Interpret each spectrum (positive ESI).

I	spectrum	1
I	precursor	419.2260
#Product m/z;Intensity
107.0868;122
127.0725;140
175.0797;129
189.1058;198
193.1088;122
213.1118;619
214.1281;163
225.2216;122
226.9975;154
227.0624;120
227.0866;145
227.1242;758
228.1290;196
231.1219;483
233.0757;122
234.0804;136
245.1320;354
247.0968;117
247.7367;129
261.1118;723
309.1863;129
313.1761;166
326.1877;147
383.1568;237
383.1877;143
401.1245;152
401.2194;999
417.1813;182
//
Best ion formula, uncertain: C20H35O9+. A better scan would help confirm this. Much of the strong signal is not assigned to this ion. Retention 4.1 min.

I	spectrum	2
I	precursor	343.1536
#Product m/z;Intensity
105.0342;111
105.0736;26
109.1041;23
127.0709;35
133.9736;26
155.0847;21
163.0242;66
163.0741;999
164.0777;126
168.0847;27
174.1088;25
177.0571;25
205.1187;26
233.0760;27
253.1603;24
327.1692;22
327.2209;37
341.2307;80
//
Tentatively Di(propylene glycol) dibenzoate, CC(COCC(C)OC(=O)c1ccccc1)OC(=O)c1ccccc1 (C20H22O5, [M+H]+). A better scan would help confirm this. Estimated probability 0.51. Retention 3.9 min.
Peak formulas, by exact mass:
105.0342 C7H5O+
163.0741 C10H11O2+
Ranked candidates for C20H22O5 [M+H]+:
Di(propylene glycol) dibenzoate, CC(COCC(C)OC(=O)c1ccccc1)OC(=O)c1ccccc1 (51%)
3-(3-benzoyloxypropoxy)propyl benzoate, O=C(OCCCOCCCOC(=O)c1ccccc1)c1ccccc1 (7%)
2-(2-benzoyloxypropoxy)propyl benzoate, CC(COC(=O)c1ccccc1)OCC(C)OC(=O)c1ccccc1 (6%)
not listed (36%)

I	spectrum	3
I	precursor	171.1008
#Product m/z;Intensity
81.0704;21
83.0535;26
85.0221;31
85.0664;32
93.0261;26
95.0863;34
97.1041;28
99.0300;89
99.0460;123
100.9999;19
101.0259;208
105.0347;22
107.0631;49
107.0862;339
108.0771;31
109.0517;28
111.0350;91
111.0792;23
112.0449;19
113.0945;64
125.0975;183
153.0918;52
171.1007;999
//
C9H15O3+; most likely C9H14O3 as [M+H]+. No structure assigned. Estimated probability 0.72. Retention 4.0 min.
Peak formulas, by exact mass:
81.0704 C6H9+ (C3H6O3 lost)
85.0664 C5H9O+ (C4H6O2 lost)
95.0863 C7H11+ (C2H4O3 lost)
105.0347 C7H5O+ (C2H10O2 lost)
107.0862 C8H11+ (CH2O2 + H2O lost)
111.0792 C7H11O+ (C2H4O2 lost)
113.0945 C7H13O+ (C2H2O2 lost)
125.0975 C8H13O+ (CH2O2 lost)
153.0918 C9H13O2+ (H2O lost)
171.1007 C9H15O3+ (precursor)
Ranked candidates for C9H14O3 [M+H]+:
5-methyl-3-(2-oxobutyl)-dihydrofuran-2-one, CCC(=O)CC1CC(C)OC1=O (10%)
2-hydroxy-1,5-dimethyl-8-oxabicyclo[3.2.1]octan-6-one, CC12CCC(O)C(C)(CC1=O)O2 (6%)
not listed (84%)

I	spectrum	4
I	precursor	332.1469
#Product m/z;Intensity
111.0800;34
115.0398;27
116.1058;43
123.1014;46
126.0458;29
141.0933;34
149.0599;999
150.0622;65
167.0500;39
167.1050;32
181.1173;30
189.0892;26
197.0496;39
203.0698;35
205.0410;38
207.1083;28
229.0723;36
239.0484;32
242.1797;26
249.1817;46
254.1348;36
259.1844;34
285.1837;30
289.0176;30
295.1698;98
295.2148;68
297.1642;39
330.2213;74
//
Best ion formula, uncertain: C18H22NO5+. Estimated probability 0.58. Retention 3.8 min.
Peak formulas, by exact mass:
116.1058 C6H14NO+
149.0599 C9H9O2+

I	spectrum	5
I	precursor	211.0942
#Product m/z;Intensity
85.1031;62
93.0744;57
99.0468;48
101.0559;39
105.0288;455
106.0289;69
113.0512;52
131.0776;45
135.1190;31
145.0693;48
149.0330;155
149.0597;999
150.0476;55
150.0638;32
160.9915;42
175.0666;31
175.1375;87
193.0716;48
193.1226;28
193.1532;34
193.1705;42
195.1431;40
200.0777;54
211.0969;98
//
Tentatively 2-(2-Hydroxyethoxy)ethyl benzoate, O=C(OCCOCCO)c1ccccc1 (C11H14O4, [M+H]+). Estimated probability 0.66. Retention 3.9 min.
Peak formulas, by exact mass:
149.0597 C9H9O2+ (C2H6O2 lost)
211.0969 C11H15O4+ (precursor)
Ranked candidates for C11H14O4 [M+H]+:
2-(2-Hydroxyethoxy)ethyl benzoate, O=C(OCCOCCO)c1ccccc1 (66%)
not listed (34%)

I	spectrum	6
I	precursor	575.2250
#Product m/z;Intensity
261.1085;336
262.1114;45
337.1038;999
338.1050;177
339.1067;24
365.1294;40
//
Best ion formula, uncertain: C31H36NaO9+. Estimated probability 0.60. Retention 4.1 min.
Peak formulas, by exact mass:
261.1085 C13H18NaO4+

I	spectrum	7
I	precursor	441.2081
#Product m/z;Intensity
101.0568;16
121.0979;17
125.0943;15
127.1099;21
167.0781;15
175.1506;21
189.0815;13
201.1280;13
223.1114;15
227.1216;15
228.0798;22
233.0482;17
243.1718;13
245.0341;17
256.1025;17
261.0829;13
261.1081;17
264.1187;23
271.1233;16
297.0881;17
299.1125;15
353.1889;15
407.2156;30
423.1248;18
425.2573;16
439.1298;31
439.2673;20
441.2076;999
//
Ion formula C20H34NaO9+; adduct and structure open. Another ion of the same compound would help confirm this. Retention 4.1 min.

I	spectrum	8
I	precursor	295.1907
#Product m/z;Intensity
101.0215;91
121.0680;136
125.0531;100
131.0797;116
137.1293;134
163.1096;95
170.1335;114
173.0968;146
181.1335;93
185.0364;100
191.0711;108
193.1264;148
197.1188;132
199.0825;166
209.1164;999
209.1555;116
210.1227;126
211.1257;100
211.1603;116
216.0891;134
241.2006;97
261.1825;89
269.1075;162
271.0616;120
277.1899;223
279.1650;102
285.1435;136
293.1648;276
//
Best ion formula, uncertain: C17H27O4+. A better scan would help confirm this. Retention 3.9 min.

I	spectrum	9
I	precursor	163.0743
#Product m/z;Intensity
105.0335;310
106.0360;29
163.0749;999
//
C10H11O2+; most likely C10H10O2 as [M+H]+. No structure assigned. Estimated probability 0.84. Retention 4.0 min.
Peak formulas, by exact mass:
105.0335 C7H5O+ (C3H6O lost)
163.0749 C10H11O2+ (precursor)
Ranked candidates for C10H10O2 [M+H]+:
Allyl benzoate, C=CCOC(=O)c1ccccc1 (35%)
Benzoylacetone, CC(=O)CC(=O)c1ccccc1 (9%)
1-(7-methoxycyclohepta-1,3,4,6-tetraen-1-yl)ethanone, COC1=CC=C=CC=C1C(C)=O (4%)
not listed (52%)

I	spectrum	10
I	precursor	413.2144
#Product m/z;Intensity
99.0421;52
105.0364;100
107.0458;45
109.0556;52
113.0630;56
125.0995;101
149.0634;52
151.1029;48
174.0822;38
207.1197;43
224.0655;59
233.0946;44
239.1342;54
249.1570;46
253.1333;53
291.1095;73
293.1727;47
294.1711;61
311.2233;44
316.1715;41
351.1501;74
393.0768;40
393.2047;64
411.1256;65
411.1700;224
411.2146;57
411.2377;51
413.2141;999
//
Ion formula C19H34NaO8+; adduct and structure open. Another ion of the same compound would help confirm this. Retention 3.9 min.

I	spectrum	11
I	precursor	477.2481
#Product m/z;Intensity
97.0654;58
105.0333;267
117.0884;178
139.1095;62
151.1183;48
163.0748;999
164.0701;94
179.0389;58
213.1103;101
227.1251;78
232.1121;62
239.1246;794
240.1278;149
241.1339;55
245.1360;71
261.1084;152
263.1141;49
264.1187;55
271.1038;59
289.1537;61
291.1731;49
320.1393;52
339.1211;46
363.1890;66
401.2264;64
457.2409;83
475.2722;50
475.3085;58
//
C26H37O8+; most likely C13H18O4 as [2M+H]+. No structure assigned. Class: Benzene and substituted derivatives. Another ion of the same compound would help confirm this. Estimated probability 0.89. Retention 4.1 min.
Peak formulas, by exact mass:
97.0654 C6H9O+
105.0333 C7H5O+
163.0748 C10H11O2+
213.1103 C11H17O4+
245.1360 C12H21O5+

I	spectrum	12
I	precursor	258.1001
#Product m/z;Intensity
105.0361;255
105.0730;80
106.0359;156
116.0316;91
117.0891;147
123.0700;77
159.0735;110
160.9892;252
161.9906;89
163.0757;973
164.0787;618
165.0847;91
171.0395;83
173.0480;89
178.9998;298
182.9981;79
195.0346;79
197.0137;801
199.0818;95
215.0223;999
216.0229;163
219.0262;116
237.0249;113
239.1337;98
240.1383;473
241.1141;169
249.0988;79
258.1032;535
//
Reads as calcium adduct ion (CaC10H20NO4+). Estimated probability 0.52. Retention 4.1 min.

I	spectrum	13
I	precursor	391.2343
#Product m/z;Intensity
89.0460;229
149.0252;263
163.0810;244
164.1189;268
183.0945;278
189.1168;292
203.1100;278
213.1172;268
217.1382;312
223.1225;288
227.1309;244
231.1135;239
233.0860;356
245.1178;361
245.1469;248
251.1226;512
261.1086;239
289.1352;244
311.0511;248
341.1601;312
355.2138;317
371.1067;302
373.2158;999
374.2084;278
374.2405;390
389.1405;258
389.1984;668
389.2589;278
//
Best ion formula, uncertain: C19H35O8+. A better scan would help confirm this. Much of the strong signal is not assigned to this ion. Retention 4.0 min.

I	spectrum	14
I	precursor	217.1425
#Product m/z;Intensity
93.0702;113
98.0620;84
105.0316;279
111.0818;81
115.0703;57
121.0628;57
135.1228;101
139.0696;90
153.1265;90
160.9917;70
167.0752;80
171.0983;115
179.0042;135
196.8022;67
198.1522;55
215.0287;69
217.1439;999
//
Best ion formula, uncertain: C11H21O4+. A better scan would help confirm this. Retention 3.9 min.

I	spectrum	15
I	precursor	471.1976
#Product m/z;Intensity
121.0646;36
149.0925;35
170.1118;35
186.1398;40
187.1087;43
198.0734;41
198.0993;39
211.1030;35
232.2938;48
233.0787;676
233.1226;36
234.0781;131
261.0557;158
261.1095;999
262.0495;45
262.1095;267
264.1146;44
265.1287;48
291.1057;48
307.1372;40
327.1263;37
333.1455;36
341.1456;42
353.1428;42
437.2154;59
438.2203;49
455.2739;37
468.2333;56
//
C24H32NaO8+; most likely C24H32O8 as [M+Na]+. No structure assigned. Estimated probability 0.76. Retention 4.0 min.
Peak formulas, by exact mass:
187.1087 C11H16NaO+
261.0557 C8H14NaO8+
265.1287 C11H21O7+

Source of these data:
Sample origin: Homo sapiens
Instrument: maXis
Preparation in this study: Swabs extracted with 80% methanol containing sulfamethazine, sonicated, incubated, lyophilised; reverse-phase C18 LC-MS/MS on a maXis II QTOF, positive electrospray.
Sample metadata: clinical group: deceased; treatment: decomposition of donor body outdoors; extract: 80% methanol; method: reverse phase C18, positive ESI, maXis II; material: skin swab
Title: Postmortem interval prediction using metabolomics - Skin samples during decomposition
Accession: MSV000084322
